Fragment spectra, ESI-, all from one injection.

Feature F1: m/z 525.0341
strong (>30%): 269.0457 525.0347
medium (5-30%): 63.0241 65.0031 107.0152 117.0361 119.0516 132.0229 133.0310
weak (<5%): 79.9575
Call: Best ion formula, uncertain: C21H17O14S-. RT = 10.0 min Collision energy 53.
Peaks: m/z 63.0241 C5H3-; m/z 65.0031 C4HO-; m/z 119.0516 C8H7O-; m/z 269.0457 C15H9O5-; m/z 525.0347 precursor
Chance of each structure for C21H18O14S [M-H]-: O=C(O)C1OC(Oc2cc(O)c3c(=O)c(-c4ccc(OS(=O)(=O)O)cc4)coc3c2)C(O)C(O)C1O: 0.08; O=C(O)C1OC(Oc2cc(O)c3c(=O)cc(-c4ccc(OS(=O)(=O)O)cc4)oc3c2)C(O)C(O)C1O: 0.05; O=C(O)C1OC(Oc2ccc(-c3coc4cc(OS(=O)(=O)O)cc(O)c4c3=O)cc2)C(O)C(O)C1O: 0.03; none of these: 0.84

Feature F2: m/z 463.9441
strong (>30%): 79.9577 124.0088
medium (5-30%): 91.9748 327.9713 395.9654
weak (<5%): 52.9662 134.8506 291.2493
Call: Reads as inorganic or metal-containing ion. RT = 11.3 min Collision energy 53.

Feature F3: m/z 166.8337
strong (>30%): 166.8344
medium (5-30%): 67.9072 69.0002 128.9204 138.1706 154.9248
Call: Reads as inorganic or metal-containing ion. RT = 10.0 min Collision energy 53.

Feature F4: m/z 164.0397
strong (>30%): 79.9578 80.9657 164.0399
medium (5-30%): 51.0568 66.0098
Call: Likely formula C5H11NO3S ([M-H]-, ion C5H10NO3S-). RT = 7.4 min Collision energy 53.
Peaks: m/z 80.9657 HO3S- (loss of C5H9N); m/z 164.0399 precursor

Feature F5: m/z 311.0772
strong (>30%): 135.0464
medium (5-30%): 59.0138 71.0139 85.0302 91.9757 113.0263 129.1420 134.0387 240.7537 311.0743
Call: Mass differences fit C6H8O6 to 135.0464. RT = 7.3 min Collision energy 53.

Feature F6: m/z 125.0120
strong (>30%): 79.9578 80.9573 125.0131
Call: Reads as inorganic or metal-containing ion. RT = 11.1 min Collision energy 53.

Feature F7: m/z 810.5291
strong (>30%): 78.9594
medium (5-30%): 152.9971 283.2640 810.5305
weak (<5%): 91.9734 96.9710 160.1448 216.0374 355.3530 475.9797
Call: Best ion formula, uncertain: C44H77NO10P-. This spectrum alone may not be enough to confirm it. RT = 7.5 min Collision energy 53.
Peaks: m/z 78.9594 O3P-; m/z 152.9971 C3H6O5P-; m/z 810.5305 precursor

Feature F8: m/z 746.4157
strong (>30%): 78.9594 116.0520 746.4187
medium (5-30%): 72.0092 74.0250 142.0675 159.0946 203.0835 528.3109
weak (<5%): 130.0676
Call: Unassigned. RT = 9.0 min Collision energy 53.

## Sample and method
Organism or sample type: Rattus norvegicus
Instrument: Thermo Q Exactive Orbitrap
Study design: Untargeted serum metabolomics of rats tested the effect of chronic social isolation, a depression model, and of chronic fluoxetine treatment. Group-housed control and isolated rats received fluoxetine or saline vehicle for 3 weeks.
Treatment: vehicle (saline)
Health: control (group housed)
Time: 3 weeks treatment
Material: serum
Sample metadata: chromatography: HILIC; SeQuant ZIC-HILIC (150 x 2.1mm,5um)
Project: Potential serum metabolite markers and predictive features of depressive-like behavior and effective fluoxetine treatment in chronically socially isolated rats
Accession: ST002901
